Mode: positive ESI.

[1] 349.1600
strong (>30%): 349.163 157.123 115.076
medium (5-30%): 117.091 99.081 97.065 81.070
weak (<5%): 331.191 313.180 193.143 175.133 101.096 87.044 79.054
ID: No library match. Tentative formulas, best first: C14H25N2O8+ (91% of fragment height). Small ions: 157.123 C9H17O2+, 115.076 C6H11O2+, 99.081 C6H11O+. Retention 502 s.

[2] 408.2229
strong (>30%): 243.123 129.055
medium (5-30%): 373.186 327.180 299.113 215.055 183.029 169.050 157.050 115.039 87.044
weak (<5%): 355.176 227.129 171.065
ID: Fragments: 327.180 C17H27O6+, 243.123 C12H19O5+, 215.055 C9H11O6+, 129.055 C6H9O3+, 115.039 C5H7O3+, 87.044 C4H7O2+. Ion C18H34NO9+, likely [M+NH4]+ of C18H30O9; structure open. Estimated probability 0.84. Retention 500 s.

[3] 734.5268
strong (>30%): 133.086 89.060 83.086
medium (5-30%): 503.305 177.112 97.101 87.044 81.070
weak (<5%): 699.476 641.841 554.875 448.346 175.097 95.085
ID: Fragments: 133.086 C6H13O3+, 89.060 C4H9O2+. Ion C35H76NO14+, likely [M+NH4]+ of C35H72O14; structure open. Estimated probability 0.87. Retention 510 s.

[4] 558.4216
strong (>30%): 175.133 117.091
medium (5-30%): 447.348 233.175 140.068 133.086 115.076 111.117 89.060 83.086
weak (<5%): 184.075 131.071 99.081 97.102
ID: Main product ions: 175.133 C9H19O3+, 117.091 C6H13O2+. Tentatively PPG (9), CC(O)COC(C)COC(C)COC(C)COC(C)COC(C)COC(C)COC(C)COC(C)CO or a related isomer (C27H56O10, [M+NH4]+). Estimated probability 0.60. Retention 506 s.
Ranked candidates for C27H56O10 [M+NH4]+: PPG (9), CC(O)COC(C)COC(C)COC(C)COC(C)COC(C)COC(C)COC(C)COC(C)CO, p=0.36; other, p=0.64

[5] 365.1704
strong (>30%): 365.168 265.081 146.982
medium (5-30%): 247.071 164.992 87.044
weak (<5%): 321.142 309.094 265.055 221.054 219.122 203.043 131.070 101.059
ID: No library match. Tentative formulas, best first: C14H31NaO7P+ (73% of fragment height). Small ions: 101.059 C5H9O2+, 87.044 C4H7O2+. Retention 492 s.

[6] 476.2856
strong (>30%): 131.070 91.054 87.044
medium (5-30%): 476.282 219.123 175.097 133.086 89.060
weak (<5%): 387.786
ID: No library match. Tentative formulas, best first: C23H42NO9+ (96% of fragment height). The first would be C23H38O9 as [M+NH4]+. Assuming C23H42NO9+: fragments: 131.070 C6H11O3+, 91.054 C7H7+, 87.044 C4H7O2+. Retention 505 s.

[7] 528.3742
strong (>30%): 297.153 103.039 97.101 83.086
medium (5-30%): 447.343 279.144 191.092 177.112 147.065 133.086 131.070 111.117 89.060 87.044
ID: Ion formula probably C25H54NO10+. Estimated probability 0.59. Retention 508 s.
Ranked candidates for C25H50O10 [M+NH4]+: CCCCCCCCCOCCOCCOCCOCCOCCOCCOCCOCC(=O)O, p=0.08; O=C(CCCCCCCCCCCCCCC(OCC(O)CO)OCC(O)CO)OCC(O)CO, p=0.04; other, p=0.88

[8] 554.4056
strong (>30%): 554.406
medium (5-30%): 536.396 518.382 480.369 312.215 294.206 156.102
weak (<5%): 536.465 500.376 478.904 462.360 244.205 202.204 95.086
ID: Peaks explained: 536.396 C31H54NO6+, 156.102 C8H14NO2+. Composition C31H56NO7+; not identified further. Retention 506 s.

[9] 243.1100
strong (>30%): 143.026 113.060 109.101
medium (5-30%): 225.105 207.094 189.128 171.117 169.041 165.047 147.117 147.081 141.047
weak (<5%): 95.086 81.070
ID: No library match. No confident formula. Small ions: 171.117 C13H15+, 113.060 C6H9O2+, 109.101 C8H13+. Retention 496 s.

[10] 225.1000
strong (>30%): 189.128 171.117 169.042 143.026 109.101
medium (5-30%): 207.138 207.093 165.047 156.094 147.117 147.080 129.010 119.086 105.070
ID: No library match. No confident formula. Small ions: 119.086 C9H11+, 109.101 C8H13+, 105.070 C8H9+. Retention 495 s.

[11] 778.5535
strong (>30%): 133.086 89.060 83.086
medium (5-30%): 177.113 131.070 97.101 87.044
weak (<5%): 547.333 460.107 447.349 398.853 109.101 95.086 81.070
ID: Ion C37H80NO15+, likely [M+NH4]+ of C37H76O15; structure open. This scan alone may not settle the call. Estimated probability 0.74. Retention 511 s.
Ranked candidates for C37H76O15 [M+NH4]+: CCCCCCCCCOCCOCCOCCOCCOCCOCCOCCOCCOCCOCCOCCOCCOCCOCCO, p=0.27; other, p=0.73

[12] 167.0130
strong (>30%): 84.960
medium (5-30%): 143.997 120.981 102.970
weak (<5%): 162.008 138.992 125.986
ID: Reads as inorganic or metal-containing ion. Estimated probability 0.80. Retention 493 s.

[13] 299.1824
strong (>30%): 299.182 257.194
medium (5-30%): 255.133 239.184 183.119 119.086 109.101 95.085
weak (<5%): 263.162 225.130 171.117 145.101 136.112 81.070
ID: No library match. No confident formula. Small ions: 119.086 C9H11+, 109.101 C8H13+, 95.085 C7H11+. Retention 507 s.

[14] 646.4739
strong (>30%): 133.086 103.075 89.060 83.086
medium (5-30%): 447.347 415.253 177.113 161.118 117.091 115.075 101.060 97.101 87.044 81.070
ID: Assigned ions: 133.086 C6H13O3+, 89.060 C4H9O2+, 83.086 C6H11+. Tentatively CCCCCCCCCOCCOCCOCCOCCOCCOCCOCCOCCOCCOCCOCCO or a related isomer (C31H64O12, [M+NH4]+). Class: Organooxygen compounds. Estimated probability 0.51. Retention 501 s.

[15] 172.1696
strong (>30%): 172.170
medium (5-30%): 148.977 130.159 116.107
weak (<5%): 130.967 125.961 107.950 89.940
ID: Assigned ions: 130.159 C8H20N+, 116.107 C6H14NO+. Tentatively N,N-Dibutylacetamide, CCCCN(CCCC)C(C)=O (C10H21NO, [M+H]+). Estimated probability 0.65. Retention 501 s.
Ranked candidates for C10H21NO [M+H]+: N,N-Dibutylacetamide, CCCCN(CCCC)C(C)=O, p=0.65; other, p=0.35

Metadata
Organism or sample type: Pseudo-nitzschia subpacifica
Mass spectrometer: Q-Exactive
Preparation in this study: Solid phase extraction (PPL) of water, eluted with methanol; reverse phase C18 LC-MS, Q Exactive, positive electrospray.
Extract: filtered (DOM)
Material: culture dissolved organic matter
Data set: Pseudonitzschia Metabolomes
Tags: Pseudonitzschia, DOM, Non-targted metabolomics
